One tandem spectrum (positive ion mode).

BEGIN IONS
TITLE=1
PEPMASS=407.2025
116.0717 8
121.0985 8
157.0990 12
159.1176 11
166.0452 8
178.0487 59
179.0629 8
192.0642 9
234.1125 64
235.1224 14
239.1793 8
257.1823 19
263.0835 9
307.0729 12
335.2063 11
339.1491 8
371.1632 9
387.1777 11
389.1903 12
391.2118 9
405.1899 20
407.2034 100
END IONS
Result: Fragments with one fitting formula: 159.1176 C12H15+, 116.0717 C5H10NO2+. No formula scored well. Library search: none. RT = 3.3 min

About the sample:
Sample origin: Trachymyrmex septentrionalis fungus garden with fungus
MS platform: maXis
Strain: JKS1884
Material: fungus garden
Extract: dichloromethane-methanol 2:1
Method: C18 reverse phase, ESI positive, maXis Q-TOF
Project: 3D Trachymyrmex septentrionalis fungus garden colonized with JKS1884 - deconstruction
